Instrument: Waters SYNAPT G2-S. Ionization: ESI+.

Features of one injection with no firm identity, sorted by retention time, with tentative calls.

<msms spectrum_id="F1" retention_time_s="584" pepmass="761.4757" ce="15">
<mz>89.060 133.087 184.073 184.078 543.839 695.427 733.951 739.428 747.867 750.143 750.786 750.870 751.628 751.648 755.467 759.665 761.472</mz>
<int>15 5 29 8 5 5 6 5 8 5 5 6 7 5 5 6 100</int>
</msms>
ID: No annotation. The spectrum may be mixed.

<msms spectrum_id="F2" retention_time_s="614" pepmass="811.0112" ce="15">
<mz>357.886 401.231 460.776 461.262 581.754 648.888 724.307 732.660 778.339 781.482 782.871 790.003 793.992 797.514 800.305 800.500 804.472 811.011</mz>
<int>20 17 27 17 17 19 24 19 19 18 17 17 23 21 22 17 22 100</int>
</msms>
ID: Likely multiply charged ion. This ion alone may not settle the call. Confidence 0.90. The spectrum may be mixed.

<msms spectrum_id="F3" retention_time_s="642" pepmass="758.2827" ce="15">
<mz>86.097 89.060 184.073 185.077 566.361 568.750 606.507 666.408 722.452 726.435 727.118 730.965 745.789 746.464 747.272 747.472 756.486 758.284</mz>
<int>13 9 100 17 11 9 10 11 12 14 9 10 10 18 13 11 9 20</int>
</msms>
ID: Unassigned. The spectrum may be mixed.

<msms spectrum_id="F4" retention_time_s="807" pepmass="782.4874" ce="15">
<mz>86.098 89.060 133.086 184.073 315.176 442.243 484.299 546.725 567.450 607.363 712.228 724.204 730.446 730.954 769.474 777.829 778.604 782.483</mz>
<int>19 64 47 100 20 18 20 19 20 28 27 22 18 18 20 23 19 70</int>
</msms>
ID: No annotation. The spectrum may be mixed.

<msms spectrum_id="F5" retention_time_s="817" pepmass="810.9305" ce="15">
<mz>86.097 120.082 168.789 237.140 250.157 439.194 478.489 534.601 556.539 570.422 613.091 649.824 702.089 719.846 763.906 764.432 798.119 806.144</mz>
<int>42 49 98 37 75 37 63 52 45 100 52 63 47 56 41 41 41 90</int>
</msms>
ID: Unknown. The spectrum may be mixed.
